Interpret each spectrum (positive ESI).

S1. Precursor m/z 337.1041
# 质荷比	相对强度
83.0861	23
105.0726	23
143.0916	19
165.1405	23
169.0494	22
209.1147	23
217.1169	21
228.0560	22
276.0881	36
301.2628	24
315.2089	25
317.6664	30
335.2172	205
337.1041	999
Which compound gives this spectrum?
Best ion formula, uncertain: C18H18NaO5+. A better scan would help confirm this. Observed at 5.2 min.

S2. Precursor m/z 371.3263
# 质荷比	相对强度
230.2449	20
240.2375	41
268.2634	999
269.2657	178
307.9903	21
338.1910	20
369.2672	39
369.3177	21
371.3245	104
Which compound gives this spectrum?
The ion is C21H43N2O3+. A better scan would help confirm this. Observed at 5.2 min.

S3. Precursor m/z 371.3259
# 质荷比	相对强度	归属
135.1259	24
157.0991	25
180.1000	22
210.9270	23
230.2102	25
268.2631	999	C17H34NO+
269.2662	187
270.2713	35
323.2180	23
331.0019	23
369.2368	49
369.2628	34
369.3482	39
371.3257	128	C21H43N2O3+ precursor
Identity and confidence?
Best ion formula, uncertain: C21H43N2O3+. A better scan would help confirm this. Observed at 5.2 min.

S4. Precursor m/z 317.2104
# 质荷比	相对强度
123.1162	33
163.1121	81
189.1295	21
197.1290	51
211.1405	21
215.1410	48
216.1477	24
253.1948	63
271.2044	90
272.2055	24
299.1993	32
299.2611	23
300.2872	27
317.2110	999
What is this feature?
The ion is C20H29O3+. Observed at 5.3 min.

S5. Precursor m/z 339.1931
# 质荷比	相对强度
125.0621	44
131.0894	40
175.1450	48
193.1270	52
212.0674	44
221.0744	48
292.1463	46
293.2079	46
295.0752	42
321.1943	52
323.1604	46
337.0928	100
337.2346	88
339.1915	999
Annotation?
Best ion formula, uncertain: C20H28NaO3+. A better scan would help confirm this. Observed at 5.3 min.

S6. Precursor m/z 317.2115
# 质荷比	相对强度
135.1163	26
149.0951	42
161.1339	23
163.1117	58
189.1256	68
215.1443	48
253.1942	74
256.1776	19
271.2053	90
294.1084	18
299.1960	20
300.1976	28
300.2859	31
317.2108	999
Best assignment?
The ion is C20H29O3+. Observed at 5.3 min.

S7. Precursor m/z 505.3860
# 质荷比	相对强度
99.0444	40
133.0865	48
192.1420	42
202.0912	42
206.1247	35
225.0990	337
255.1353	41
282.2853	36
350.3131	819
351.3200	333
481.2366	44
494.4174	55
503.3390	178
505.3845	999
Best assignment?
Best ion formula, uncertain: C31H53O5+. A better scan would help confirm this. Much of the strong signal is not assigned to this ion. Observed at 5.3 min.

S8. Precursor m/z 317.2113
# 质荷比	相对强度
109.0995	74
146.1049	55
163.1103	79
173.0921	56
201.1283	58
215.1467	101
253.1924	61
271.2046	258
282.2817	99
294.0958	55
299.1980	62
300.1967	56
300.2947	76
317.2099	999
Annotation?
Likely formula C20H28O3 ([M+H]+, ion C20H29O3+). Observed at 5.4 min.

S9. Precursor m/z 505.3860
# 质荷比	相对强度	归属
89.0609	56
95.0493	42	C6H7O+
134.1016	51
225.0964	230
226.0968	46
265.1779	50	C16H25O3+
293.1995	42
347.2127	42
350.3158	874
351.3185	321
502.3401	49
503.3001	104
503.3452	130
505.3869	999	C31H53O5+ precursor
Which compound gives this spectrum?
Best ion formula, uncertain: C31H53O5+. A better scan would help confirm this. Observed at 5.4 min.

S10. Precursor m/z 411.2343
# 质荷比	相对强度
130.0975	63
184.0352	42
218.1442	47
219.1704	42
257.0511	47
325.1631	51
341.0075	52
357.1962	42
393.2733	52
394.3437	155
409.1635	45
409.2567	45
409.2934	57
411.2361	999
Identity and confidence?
Unknown. Observed at 5.4 min.

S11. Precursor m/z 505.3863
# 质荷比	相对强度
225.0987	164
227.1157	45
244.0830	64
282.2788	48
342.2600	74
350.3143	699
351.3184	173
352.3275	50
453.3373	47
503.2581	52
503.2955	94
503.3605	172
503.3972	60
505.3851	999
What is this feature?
Best ion formula, uncertain: C31H53O5+. A better scan would help confirm this. Much of the strong signal is not assigned to this ion. Observed at 5.4 min.

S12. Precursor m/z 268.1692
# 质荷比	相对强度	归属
76.0728	43
81.0727	41
85.0660	54
105.0698	655	C8H9+
106.0720	103
119.0526	62
123.1172	41
129.0565	49
146.0980	85
217.1166	64
246.1010	66
249.1841	41
258.1346	49
268.1681	999	C18H22NO+ precursor
Identity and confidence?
Best ion formula, uncertain: C18H22NO+. Observed at 5.4 min.

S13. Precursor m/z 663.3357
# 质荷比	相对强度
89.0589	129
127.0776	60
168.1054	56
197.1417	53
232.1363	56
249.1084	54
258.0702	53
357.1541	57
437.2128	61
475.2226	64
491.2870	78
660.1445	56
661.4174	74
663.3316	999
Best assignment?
Best ion formula, uncertain: C33H52NaO12+. A better scan would help confirm this. Observed at 5.4 min.

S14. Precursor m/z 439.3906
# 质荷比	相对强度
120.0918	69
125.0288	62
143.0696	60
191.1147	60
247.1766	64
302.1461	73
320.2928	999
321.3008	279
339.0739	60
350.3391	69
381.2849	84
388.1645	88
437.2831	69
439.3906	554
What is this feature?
Tentative formulas, best first: C26H51N2O3+ (34% of fragment height). Small ions: 143.0696 C7H11O3+. Observed at 5.4 min.

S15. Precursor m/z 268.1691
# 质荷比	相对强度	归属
79.0559	16
95.0841	18
105.0692	461	C8H9+
106.0720	56
118.0618	16
119.0499	27
137.1039	11
145.1072	14
191.1816	14
218.1090	13
251.1684	12
251.1984	14
260.1156	11
268.1684	999	C18H22NO+ precursor
What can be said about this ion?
Best ion formula, uncertain: C18H22NO+. A better scan would help confirm this. Observed at 5.4 min.

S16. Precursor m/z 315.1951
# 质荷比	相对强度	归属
131.0859	20
145.0668	28
147.0812	33
157.0646	22	C11H9O+
171.0798	29	C12H11O+
173.0950	33	C12H13O+
187.1115	506	C13H15O+
188.1147	66
199.1136	70
213.1271	41	C15H17O+
226.1372	26
227.1380	34
269.1878	43	C19H25O+
315.1956	999	C20H27O3+ precursor
Annotation?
Tentatively CC(C)c1ccc2c(c1)C(=O)CC1C(C)(C(=O)O)CCCC21C or a related isomer (C20H26O3, [M+H]+). A better scan would help confirm this. Observed at 5.5 min.
Possible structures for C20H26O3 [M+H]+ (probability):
CC(C)c1ccc2c(c1)C(=O)CC1C(C)(C(=O)O)CCCC21C, p=0.39
CC(C)c1ccc2c(c1)C(=O)C(O)C1C(C)(C=O)CCCC21C, p=0.08
none of these, p=0.53

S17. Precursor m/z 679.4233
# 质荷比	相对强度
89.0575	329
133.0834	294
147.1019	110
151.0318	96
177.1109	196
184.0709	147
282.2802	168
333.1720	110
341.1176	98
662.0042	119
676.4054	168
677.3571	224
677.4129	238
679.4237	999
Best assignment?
Unknown. Observed at 5.5 min.

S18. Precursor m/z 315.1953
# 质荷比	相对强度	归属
147.0700	30
157.0610	27
171.0826	65
185.0312	30
187.1111	450	C13H15O+
188.1147	54
199.1102	107	C14H15O+
209.1329	47
213.1270	122	C15H17O+
227.1395	43
269.1908	63
279.2298	32
313.1794	41
315.1949	999	C20H27O3+ precursor
What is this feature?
Tentatively CC(C)c1ccc2c(c1)C(=O)CC1C(C)(C(=O)O)CCCC21C or a related isomer (C20H26O3, [M+H]+). A better scan would help confirm this. Observed at 5.5 min.
Possible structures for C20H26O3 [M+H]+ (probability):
CC(C)c1ccc2c(c1)C(=O)CC1C(C)(C(=O)O)CCCC21C, p=0.39
none of these, p=0.61

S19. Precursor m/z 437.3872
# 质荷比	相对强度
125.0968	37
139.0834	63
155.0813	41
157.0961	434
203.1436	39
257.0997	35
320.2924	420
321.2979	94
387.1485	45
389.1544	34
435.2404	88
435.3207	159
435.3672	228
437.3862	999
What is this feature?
Small ions: 157.0961 C7H13N2O2+. Observed at 5.5 min.

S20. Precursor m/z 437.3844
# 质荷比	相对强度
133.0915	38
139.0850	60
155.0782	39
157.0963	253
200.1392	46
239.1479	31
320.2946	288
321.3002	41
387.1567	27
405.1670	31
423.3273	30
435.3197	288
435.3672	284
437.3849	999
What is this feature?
Small ions: 157.0963 C7H13N2O2+. Observed at 5.5 min.

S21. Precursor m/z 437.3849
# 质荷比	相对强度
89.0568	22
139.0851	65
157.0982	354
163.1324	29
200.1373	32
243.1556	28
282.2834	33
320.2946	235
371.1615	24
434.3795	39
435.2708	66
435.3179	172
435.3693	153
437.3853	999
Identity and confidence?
Small ions: 163.1324 C8H19O3+. Observed at 5.5 min.

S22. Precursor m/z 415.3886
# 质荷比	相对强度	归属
95.0527	38
114.0572	37
120.1031	34
131.0805	81	C5H11N2O2+
133.0665	43
282.2744	40
296.2941	999	C19H38NO+
297.2971	125
298.3041	32
310.3075	56	C20H40NO+
379.3338	35
395.3267	160
413.2839	66
415.3896	518	C24H51N2O3+ precursor
What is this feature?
Best ion formula, uncertain: C24H51N2O3+. A better scan would help confirm this. Observed at 5.5 min.
Possible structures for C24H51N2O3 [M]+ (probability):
CCCCCCCCCCCCCCCC(=O)NCCC[N+](C)(C)CC(O)CO, p=0.28
none of these, p=0.72

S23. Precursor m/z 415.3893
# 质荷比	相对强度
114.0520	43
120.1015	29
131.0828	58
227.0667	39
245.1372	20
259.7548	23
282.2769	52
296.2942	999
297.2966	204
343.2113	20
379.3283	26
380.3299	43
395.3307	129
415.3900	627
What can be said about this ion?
Tentative formulas, best first: C24H51N2O3+ (30% of fragment height). Observed at 5.6 min.

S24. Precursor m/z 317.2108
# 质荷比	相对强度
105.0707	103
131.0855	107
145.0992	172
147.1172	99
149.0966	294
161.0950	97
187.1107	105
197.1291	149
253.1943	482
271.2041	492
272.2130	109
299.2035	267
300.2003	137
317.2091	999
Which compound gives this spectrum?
The ion is C20H29O3+. Observed at 5.6 min.

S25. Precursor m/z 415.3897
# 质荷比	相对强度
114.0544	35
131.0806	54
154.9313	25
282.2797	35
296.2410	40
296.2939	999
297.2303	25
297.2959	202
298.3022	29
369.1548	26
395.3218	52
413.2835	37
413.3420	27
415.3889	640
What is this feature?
Tentative formulas, best first: C24H51N2O3+ (32% of fragment height). Small ions: 131.0806 C5H11N2O2+. Observed at 5.6 min.

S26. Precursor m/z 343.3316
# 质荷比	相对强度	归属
88.0760	31
115.0864	33
240.2347	34
255.2356	35
282.2787	999	C18H36NO+
283.2818	95
325.2447	21
326.3042	115	C20H40NO2+
327.3090	58
341.2065	26
341.3201	27
343.3341	432	C20H43N2O2+ precursor
Best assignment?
Likely formula C20H42N2O2 ([M+H]+, ion C20H43N2O2+). A better scan would help confirm this. Observed at 5.6 min.
Possible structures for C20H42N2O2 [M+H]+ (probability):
N-[2-(2-hydroxyethylamino)ethyl]hexadecanamide, CCCCCCCCCCCCCCCC(=O)NCCNCCO, p=0.17
2-(hexadecanoylamino)-N,N-dimethylethanamine oxide, CCCCCCCCCCCCCCCC(=O)NCC[N+](C)(C)[O-], p=0.03
N-(2-aminoethyl)-12-hydroxyoctadecanamide, CCCCCCC(O)CCCCCCCCCCC(=O)NCCN, p=0.03
none of these, p=0.77

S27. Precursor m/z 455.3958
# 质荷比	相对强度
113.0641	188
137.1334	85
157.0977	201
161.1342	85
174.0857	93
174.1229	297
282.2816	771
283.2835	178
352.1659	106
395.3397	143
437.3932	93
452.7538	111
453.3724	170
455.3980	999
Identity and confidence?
Small ions: 174.0857 C6H12N3O3+. Observed at 5.6 min.

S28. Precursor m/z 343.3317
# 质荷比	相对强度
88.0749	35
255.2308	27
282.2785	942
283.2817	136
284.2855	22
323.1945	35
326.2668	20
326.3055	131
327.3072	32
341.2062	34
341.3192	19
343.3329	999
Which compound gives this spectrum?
Tentative formulas, best first: C20H43N2O2+ (35% of fragment height). Top candidate: [M+H]+ of C20H42N2O2. Observed at 5.6 min.

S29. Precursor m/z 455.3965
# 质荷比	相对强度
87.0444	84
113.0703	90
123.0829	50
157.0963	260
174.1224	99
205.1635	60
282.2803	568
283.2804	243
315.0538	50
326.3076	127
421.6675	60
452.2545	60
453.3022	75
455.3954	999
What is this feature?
Small ions: 174.1224 C7H16N3O2+, 157.0963 C7H13N2O2+, 113.0703 C5H9N2O+. Observed at 5.6 min.
